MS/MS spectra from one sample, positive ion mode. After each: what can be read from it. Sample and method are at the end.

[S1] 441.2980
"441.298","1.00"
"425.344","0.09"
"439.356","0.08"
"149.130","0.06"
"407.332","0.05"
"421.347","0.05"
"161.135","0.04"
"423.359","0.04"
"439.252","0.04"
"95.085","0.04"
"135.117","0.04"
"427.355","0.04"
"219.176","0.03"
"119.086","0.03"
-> Best ion formula, uncertain: C26H42NaO4+. This ion alone may not settle the call. Eluted at 524 s.

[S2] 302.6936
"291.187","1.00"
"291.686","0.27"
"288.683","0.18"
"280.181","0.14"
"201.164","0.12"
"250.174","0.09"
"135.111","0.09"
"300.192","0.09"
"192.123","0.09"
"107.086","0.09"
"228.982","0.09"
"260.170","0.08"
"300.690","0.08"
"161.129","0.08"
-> Unknown. Eluted at 524 s.

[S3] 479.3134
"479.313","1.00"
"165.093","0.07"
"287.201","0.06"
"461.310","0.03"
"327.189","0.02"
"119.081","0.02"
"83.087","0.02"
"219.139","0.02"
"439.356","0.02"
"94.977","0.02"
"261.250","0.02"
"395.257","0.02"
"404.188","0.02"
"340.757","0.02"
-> Low-mass fragments fit 119.081 C4H11N2O2+. Eluted at 526 s.

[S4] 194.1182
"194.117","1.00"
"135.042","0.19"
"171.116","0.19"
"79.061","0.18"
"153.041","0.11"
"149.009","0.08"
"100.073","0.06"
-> Best ion formula, uncertain: C11H16NO2+. This scan alone may not settle the call. Eluted at 526 s.

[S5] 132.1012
"86.096","1.00" "C5H12N+ (loss of CH2O2)"
"132.102","0.68" "C6H14NO2+ precursor"
"109.519","0.24"
"99.505","0.12"
"100.514","0.09"
"108.038","0.05"
-> C6H14NO2+; most likely C6H13NO2 as [M+H]+. No structure assigned. This scan alone may not settle the call. Eluted at 526 s.
Ranked candidates for C6H13NO2 [M+H]+: Isoleucine, CCC(C)C(N)C(=O)O: 22%; Leucine, CC(C)CC(N)C(=O)O: 5%; none of these: 73%

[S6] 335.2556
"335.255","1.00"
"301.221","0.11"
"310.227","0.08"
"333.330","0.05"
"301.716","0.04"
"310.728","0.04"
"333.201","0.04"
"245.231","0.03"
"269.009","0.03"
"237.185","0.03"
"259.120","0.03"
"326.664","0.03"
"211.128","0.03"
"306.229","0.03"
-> Composition C19H36NaO3+; not identified further. This ion alone may not settle the call. Eluted at 529 s.

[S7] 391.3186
"123.045","1.00" "C7H7O2+"
"391.320","0.83" "C25H43O3+ precursor"
"373.307","0.72"
"149.060","0.39" "C9H9O2+"
"163.077","0.33"
"97.100","0.32"
"137.059","0.31" "C8H9O2+"
"359.257","0.28"
"126.025","0.15"
"115.054","0.15" "C9H7+"
"83.085","0.14" "C6H11+"
"159.116","0.13" "C12H15+"
"119.086","0.13" "C9H11+"
"79.054","0.12" "C6H7+"
-> Best ion formula, uncertain: C25H43O3+. This scan alone may not settle the call. Eluted at 530 s.
Ranked candidates for C25H42O3 [M+H]+: 4-(18-hydroxyoctadecyl)benzoic acid, O=C(O)c1ccc(CCCCCCCCCCCCCCCCCCO)cc1: 6%; 2-(19-hydroxynonadec-1-enyl)benzene-1,3-diol, OCCCCCCCCCCCCCCCCCC=Cc1c(O)cccc1O: 4%; 2-[(Z,2S)-2-hydroxynonadec-14-enyl]benzene-1,4-diol, CCCCC=CCCCCCCCCCCCC(O)Cc1cc(O)ccc1O: 3%; none of these: 87%

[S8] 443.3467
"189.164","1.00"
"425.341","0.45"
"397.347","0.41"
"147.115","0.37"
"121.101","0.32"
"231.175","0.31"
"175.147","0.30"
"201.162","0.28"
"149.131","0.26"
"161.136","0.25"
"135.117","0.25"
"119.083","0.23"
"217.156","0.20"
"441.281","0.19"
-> Low-mass fragments fit 135.117 C10H15+, 121.101 C9H13+. Eluted at 531 s.

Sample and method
Instrument: maXis
Run details: run type: pooled QC
Data set: CalTech murine model autism study
Repository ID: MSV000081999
